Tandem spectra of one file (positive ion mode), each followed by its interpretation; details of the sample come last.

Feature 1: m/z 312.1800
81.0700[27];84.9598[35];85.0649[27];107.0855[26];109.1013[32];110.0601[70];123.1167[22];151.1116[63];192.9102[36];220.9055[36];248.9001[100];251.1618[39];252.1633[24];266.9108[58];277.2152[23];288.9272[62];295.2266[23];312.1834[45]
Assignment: Ion C16H26NO5+, likely [M+H]+ of C16H25NO5; structure open. (p = 0.80). It comes off at 283 s.
Fragment ions: 312.1834 = C16H26NO5+ precursor; 151.1116 = C10H15O+; 123.1167 = C9H15+; 110.0601 = C6H8NO+; 109.1013 = C8H13+; 107.0855 = C8H11+; 85.0649 = C5H9O+; 81.0700 = C6H9+

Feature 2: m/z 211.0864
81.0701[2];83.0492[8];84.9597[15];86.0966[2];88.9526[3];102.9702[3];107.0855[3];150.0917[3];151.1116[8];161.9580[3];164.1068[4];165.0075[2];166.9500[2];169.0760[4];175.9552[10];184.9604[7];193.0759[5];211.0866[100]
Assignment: Best ion formula, uncertain: C13H11N2O+. May be an in-source fragment. It comes off at 270 s.

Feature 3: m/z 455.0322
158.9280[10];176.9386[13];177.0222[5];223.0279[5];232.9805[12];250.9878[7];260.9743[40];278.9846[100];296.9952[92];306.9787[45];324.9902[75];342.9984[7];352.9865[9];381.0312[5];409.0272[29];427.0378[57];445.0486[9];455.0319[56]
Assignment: Precursor loses CO to 427.0378, CH2O2 to 409.0272. It comes off at 136 s.

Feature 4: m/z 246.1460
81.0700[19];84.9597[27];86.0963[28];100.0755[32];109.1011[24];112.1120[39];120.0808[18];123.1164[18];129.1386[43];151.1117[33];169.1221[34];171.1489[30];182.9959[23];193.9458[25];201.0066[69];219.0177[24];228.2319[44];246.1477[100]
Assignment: The ion is C13H21NNaO2+. Another ion of the same compound would help confirm this. It comes off at 248 s.

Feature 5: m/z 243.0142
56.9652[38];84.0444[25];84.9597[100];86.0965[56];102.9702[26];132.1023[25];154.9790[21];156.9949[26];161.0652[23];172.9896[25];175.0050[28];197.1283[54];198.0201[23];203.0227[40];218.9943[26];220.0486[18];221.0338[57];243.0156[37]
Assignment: No annotation. It comes off at 40 s.

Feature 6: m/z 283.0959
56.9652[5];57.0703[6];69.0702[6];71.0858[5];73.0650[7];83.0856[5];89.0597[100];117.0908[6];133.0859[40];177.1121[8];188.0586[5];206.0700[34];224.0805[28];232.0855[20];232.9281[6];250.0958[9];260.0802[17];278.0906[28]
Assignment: Small ions: 89.0597 C4H9O2+, 83.0856 C6H11+, 73.0650 C4H9O+, 71.0858 C5H11+, 69.0702 C5H9+, 57.0703 C4H9+. Possible markers: 89.0597 (polyethylene glycol unit). It comes off at 149 s.

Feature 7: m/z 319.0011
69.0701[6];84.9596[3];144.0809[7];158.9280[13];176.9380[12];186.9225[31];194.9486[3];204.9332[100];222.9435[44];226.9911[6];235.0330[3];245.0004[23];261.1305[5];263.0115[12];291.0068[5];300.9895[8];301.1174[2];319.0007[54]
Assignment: Precursor loses C2H2O3 to 245.0004. Small ions: 69.0701 C5H9+. Candidate ion formulas, none certain: C9H13NaO7PS+, score 0.09. It comes off at 99 s.

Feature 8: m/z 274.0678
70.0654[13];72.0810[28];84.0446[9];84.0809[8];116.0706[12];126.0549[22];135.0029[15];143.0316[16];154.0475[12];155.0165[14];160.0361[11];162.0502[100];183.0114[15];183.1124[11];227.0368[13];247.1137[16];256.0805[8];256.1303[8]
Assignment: Small ions: 116.0706 C5H10NO2+, 84.0809 C5H10N+, 84.0446 C4H6NO+, 72.0810 C4H10N+, 70.0654 C4H8N+. It comes off at 18 s.

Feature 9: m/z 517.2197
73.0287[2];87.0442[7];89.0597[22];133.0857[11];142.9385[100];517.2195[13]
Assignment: Best ion formula, uncertain: C26H38NaO7S+. Another ion of the same compound would help confirm this. Much of the strong signal is not assigned to this ion. It comes off at 269 s.

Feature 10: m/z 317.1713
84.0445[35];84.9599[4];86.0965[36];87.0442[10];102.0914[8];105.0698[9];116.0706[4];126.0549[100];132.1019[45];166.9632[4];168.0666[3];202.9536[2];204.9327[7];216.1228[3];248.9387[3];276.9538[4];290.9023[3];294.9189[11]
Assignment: Ion C14H25N2O6+, likely [M+H]+ of C14H24N2O6; structure open. (p = 0.84). It comes off at 110 s.
Fragment ions: 132.1019 = C6H14NO2+; 126.0549 = C6H8NO2+; 105.0698 = C8H9+; 102.0914 = C5H12NO+; 87.0442 = C4H7O2+; 86.0965 = C5H12N+; 84.0445 = C4H6NO+

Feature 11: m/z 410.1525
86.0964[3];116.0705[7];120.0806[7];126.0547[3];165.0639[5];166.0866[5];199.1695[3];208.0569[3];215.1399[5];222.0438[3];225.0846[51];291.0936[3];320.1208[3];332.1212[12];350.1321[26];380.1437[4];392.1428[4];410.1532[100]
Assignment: Precursor loses C2H4O2 to 350.1321. Small ions: 120.0806 C8H10N+, 116.0705 C5H10NO2+, 86.0964 C5H12N+. It comes off at 27 s.

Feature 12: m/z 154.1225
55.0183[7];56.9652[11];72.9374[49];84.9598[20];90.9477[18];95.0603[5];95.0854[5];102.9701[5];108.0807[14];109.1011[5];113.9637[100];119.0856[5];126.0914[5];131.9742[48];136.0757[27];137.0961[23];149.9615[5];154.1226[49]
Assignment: Best ion formula, uncertain: C9H16NO+. Much of the strong signal is not assigned to this ion. It comes off at 68 s.

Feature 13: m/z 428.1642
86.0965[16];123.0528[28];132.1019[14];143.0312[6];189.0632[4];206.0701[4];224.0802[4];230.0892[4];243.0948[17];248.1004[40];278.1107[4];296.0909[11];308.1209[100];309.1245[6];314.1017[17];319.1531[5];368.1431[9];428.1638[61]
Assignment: Precursor loses C6H12O6 to 248.1004. Small ions: 86.0965 C5H12N+. Possible markers: 86.0965 (leucine or isoleucine immonium). It comes off at 24 s.

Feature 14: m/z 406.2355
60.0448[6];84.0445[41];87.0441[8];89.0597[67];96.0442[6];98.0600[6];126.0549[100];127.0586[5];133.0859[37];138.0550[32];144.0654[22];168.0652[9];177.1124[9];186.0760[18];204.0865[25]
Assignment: Small ions: 144.0654 C6H10NO3+, 89.0597 C4H9O2+, 87.0441 C4H7O2+, 84.0445 C4H6NO+, 60.0448 C2H6NO+. Possible markers: 89.0597 (polyethylene glycol unit), 84.0445 (glutamate or glutamine fragment). Candidate ion formulas, none certain: C19H37NO6P+, score 0.13. It comes off at 177 s.

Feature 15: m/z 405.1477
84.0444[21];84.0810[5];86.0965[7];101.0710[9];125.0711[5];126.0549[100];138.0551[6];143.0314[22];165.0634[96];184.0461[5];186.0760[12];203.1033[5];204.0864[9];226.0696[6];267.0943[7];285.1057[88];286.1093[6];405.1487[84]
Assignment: Candidate ion formulas, none certain: C20H25N2O5S+, score 0.70. The first would be C20H24N2O5S as [M+H]+. If C20H25N2O5S+: assigned ions: 285.1057 C16H17N2OS+, 267.0943 C16H15N2S+, 204.0864 C8H14NO5+, 203.1033 C8H15N2O4+, 186.0760 C8H12NO4+, 138.0551 C7H8NO2+, 126.0549 C6H8NO2+, 125.0711 C6H9N2O+, 101.0710 C4H9N2O+, 86.0965 C5H12N+, 84.0810 C5H10N+, 84.0444 C4H6NO+. It comes off at 20 s.

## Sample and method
Organism or sample type: Homo sapiens
Mass spectrometer: Q Exactive
Study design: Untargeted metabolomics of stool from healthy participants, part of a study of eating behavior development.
Run details: clinical group: healthy; method: C18 RP-UHPLC, Q Exactive, positive mode; extract: ethanol-water (9:1); material: stool
Project: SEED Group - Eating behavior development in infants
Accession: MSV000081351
